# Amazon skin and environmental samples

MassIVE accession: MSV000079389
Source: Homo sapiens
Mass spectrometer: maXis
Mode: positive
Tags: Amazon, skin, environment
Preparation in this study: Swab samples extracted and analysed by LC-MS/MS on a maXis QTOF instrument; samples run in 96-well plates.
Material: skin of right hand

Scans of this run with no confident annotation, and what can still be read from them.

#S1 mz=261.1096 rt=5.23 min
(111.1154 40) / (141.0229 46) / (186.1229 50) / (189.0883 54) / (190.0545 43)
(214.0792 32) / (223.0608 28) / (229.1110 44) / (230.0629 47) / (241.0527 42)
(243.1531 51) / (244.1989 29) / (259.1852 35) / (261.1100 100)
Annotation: Ion formula C13H18NaO4+; adduct and structure open. This ion alone may not settle the call. Some main peaks are unassigned, so the spectrum may be mixed.

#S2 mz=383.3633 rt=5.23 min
(167.1070 8) C10H15O2+ / (195.1726 9) / (239.1028 9) / (239.1305 8) / (263.1078 9)
(278.1375 10) / (280.1603 8) / (322.3124 8) C21H40NO+ loss of C2H7NO / (336.2911 11) / (338.3041 79) C21H40NO2+ loss of C2H7N
(339.3067 10) / (360.2375 8) / (367.3777 8) / (383.3633 100) precursor
Annotation: Tentative composition C23H47N2O2+. Confidence 0.50.
Structure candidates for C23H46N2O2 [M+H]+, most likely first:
  0.29 N-[3-(dimethylamino)propyl]-12-hydroxyoctadec-9-enamide, CCCCCCC(O)CC=CCCCCCCCC(=O)NCCCN(C)C
  0.71 something else

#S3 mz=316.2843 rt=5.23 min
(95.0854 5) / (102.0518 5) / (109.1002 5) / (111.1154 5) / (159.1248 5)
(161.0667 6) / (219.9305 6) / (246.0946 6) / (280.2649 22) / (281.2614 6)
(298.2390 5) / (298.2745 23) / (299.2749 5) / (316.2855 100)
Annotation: Tentative composition C18H38NO3+.

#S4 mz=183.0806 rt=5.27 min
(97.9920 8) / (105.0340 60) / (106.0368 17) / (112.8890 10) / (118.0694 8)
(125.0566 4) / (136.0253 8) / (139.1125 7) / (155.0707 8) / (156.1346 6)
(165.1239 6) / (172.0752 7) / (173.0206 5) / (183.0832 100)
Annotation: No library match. Candidate ion formulas, none certain: C13H11O+ (16% of fragment height). Losses from the precursor: C6H6 to 105.0340.

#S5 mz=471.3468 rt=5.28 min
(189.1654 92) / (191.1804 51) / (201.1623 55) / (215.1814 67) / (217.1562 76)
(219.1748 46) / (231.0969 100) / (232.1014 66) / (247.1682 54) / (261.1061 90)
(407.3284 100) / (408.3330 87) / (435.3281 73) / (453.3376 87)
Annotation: Ion formula C30H47O4+; adduct and structure open. Some main peaks are unassigned, so the spectrum may be mixed.

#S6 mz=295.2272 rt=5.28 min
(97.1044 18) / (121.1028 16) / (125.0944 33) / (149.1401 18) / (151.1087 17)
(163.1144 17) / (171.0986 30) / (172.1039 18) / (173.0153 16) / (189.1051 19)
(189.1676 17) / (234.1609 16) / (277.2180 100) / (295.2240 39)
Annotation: Ion formula C18H31O3+; adduct and structure open. Some main peaks are unassigned, so the spectrum may be mixed.

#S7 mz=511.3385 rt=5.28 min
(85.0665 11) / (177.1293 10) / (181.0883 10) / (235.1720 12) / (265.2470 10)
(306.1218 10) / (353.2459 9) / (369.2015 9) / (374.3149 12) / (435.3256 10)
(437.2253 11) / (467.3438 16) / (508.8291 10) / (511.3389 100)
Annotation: Tentative composition C30H48NaO5+. This ion alone may not settle the call.

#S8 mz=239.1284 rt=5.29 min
(87.0491 8) / (121.0716 9) / (165.0902 14) C10H13O2+ loss of C3H6O2 / (172.0952 10) / (177.0539 33) C10H9O3+ loss of C3H10O
(183.0631 39) / (198.0884 40) C10H14O4+• / (199.0920 10) / (209.0811 38) C11H13O4+ loss of C2H6 / (211.0935 10)
(224.1051 79) C12H16O4+• / (224.2056 9) / (225.1083 10) / (239.1266 100) precursor
Annotation: C13H19O4+; most likely C13H18O4 as [M+H]+. No structure assigned. Class: Phenol ethers. Confidence 0.90.
Structure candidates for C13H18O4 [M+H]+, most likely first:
  0.50 Allyltetramethoxybenzene, C=CCc1cc(OC)c(OC)c(OC)c1OC
  0.13 3,4,5-trimethoxy-2-(2-methylprop-1-enyl)phenol, COc1cc(O)c(C=C(C)C)c(OC)c1OC
  0.05 1,2,3,4-tetramethoxy-5-prop-1-enylbenzene, CC=Cc1cc(OC)c(OC)c(OC)c1OC
  0.32 something else

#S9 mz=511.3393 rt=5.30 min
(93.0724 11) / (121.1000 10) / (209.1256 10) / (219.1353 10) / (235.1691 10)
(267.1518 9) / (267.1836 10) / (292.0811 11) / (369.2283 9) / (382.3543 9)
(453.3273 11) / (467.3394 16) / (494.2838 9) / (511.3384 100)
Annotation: Tentative composition C30H48NaO5+. This ion alone may not settle the call.

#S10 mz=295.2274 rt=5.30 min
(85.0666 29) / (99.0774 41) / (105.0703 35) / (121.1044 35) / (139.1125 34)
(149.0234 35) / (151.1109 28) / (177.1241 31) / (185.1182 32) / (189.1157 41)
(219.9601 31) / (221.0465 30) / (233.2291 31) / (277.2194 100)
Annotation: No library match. No confident formula. Low-mass fragments fit 139.1125 C9H15O+, 105.0703 C8H9+.

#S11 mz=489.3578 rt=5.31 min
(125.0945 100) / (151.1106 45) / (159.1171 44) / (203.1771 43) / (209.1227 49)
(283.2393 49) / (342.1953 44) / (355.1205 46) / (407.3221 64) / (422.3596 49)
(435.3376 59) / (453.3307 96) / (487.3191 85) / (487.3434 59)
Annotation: Tentative composition C30H49O5+. A better scan would help confirm this. Some main peaks are unassigned, so the spectrum may be mixed.

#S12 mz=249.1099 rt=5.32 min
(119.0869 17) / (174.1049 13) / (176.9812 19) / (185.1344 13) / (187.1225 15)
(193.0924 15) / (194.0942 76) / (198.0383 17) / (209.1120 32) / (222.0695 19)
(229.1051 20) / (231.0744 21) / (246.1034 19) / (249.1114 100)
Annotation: Tentative composition C12H18NaO4+. A better scan would help confirm this. Some main peaks are unassigned, so the spectrum may be mixed.

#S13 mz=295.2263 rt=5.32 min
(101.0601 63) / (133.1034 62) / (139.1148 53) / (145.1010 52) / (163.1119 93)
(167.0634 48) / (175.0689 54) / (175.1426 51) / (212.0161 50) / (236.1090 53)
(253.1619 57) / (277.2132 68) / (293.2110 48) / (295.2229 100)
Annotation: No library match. No confident formula. Low-mass fragments fit 101.0601 C5H9O2+.

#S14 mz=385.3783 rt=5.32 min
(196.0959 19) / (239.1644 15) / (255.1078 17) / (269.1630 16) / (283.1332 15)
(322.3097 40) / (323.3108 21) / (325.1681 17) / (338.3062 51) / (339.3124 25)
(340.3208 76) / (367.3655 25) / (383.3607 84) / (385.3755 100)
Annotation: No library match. Candidate ion formulas, none certain: C23H49N2O2+ (30% of fragment height). Losses from the precursor: H2O to 367.3655, C2H7N to 340.3208.

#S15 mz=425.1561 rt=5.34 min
(131.0835 5) / (188.0672 6) / (194.0632 6) / (195.1337 5) / (201.0566 14)
(202.0620 6) / (216.0752 81) C11H13NaO3+• / (216.1303 6) / (217.0812 9) / (232.0695 5)
(392.1541 6) / (394.1423 5) / (401.7353 5) / (425.1568 100) precursor
Annotation: C22H26NaO7+; most likely C22H26O7 as [M+Na]+. No structure assigned. Confidence 0.73.
